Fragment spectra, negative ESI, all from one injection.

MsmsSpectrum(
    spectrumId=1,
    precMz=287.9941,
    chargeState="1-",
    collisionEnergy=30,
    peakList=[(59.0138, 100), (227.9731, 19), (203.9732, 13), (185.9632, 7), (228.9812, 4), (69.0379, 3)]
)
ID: Formula candidates: C8H8N3O5P2- (score 0.64, explains 93%); C6H11NO8PS- (score 0.23, explains 93%). If right, neutral C8H9N3O5P2, [M-H]-. Assuming C8H8N3O5P2-: main product ions: 227.9731 C6H4N3O3P2-, 203.9732 C4H4N3O3P2-, 59.0138 C2H3O2-. Precursor loses C2H4O2 to 227.9731. Observed at 7.8 min.

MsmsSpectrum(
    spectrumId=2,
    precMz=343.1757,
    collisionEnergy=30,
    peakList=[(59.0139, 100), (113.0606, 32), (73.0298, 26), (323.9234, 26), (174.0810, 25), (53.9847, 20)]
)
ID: Best ion formula, uncertain: C17H27O7-. (p = 0.81) The spectrum may be mixed. Observed at 7.8 min.
Fragment ions: m/z 59.0139 C2H3O2-; m/z 73.0298 C3H5O2-; m/z 113.0606 C6H9O2-

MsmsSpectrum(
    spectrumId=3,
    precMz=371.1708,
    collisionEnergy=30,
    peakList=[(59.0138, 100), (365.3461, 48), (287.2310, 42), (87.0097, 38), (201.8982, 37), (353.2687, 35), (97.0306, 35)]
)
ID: Best ion formula, uncertain: C18H27O8-. This scan alone may not settle the call. The spectrum may be mixed. Observed at 7.8 min.

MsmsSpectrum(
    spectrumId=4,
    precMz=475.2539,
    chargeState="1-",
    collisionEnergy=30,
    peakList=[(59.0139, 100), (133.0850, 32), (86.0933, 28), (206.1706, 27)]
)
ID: The ion is C23H39O10-. This scan alone may not settle the call. (p = 0.92). Observed at 7.8 min.
Fragment ions: m/z 59.0139 C2H3O2-

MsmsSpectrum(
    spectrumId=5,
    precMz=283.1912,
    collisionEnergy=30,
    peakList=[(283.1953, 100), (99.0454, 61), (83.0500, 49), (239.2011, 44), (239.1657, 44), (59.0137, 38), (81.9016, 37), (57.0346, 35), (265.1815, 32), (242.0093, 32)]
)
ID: Ion C16H27O4-, likely [M-H]- of C16H28O4; structure open. (p = 0.85) The spectrum may be mixed. Observed at 7.9 min.
Fragment ions: m/z 57.0346 C3H5O-; m/z 59.0137 C2H3O2-; m/z 83.0500 C5H7O-; m/z 99.0454 C5H7O2-; m/z 239.1657 C14H23O3-; m/z 239.2011 C15H27O2-; m/z 265.1815 C16H25O3-

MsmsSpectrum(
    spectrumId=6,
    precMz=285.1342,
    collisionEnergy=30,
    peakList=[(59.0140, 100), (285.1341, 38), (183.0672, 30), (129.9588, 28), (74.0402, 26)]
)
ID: Best ion formula, uncertain: C14H21O6-. (p = 0.81) The spectrum may be mixed. Observed at 7.8 min.
Fragment ions: m/z 59.0140 C2H3O2-; m/z 183.0672 C9H11O4-; m/z 285.1341 C14H21O6- precursor

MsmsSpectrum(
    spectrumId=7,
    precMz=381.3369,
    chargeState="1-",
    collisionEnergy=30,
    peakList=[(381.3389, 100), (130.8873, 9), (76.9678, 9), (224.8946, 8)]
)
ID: Best ion formula, uncertain: C24H45O3-. This scan alone may not settle the call. Observed at 7.9 min.

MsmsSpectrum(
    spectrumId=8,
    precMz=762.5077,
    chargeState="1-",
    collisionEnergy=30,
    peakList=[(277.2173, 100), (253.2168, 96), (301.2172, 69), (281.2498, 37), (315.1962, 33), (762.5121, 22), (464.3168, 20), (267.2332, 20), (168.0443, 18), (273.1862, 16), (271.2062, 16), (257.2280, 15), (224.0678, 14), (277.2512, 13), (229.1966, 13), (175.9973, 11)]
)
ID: Ion C43H73NO8P-, likely [M-H]- of C43H74NO8P; structure open. (p = 0.98). Observed at 7.8 min.
Fragment ions: m/z 175.9973 CH7NO7P-; m/z 229.1966 C17H25-; m/z 253.2168 C16H29O2-; m/z 257.2280 C19H29-; m/z 267.2332 C17H31O2-; m/z 271.2062 C19H27O-; m/z 273.1862 C18H25O2-; m/z 277.2173 C18H29O2-; m/z 301.2172 C20H29O2-; m/z 315.1962 C20H27O3-; m/z 464.3168 C30H42NO3-; m/z 762.5121 C43H73NO8P- precursor
Structure candidates for C43H74NO8P [M-H]-, most likely first: CCC=CCC=CCC=CCC=CCC=CCCCC(=O)OC(COC(=O)CCCCCCCC=CCCCCCC)COP(=O)(O)OCCN(C)C, p=0.07; CCC=CCC=CCC=CCC=CCC=CCCCC(=O)OCC(COP(=O)(O)OCCN(C)C)OC(=O)CCCCCCCC=CCCCCCC, p=0.04; not listed, p=0.89

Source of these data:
Organism: Caenorhabditis elegans
MS platform: Thermo Orbitrap ID-X Tribrid
Sample: medium: NGM plates with OP50, 51 mM NaCl; material: whole worms (day 1 adults); method: negative mode lipidomics, C18; time: day 1 adult; genotype: wild type; chromatography: Reversed phase; Thermo Accucore Vanquish C18+ UHPLC (100 x 2.1mm, 1.5um)
Title: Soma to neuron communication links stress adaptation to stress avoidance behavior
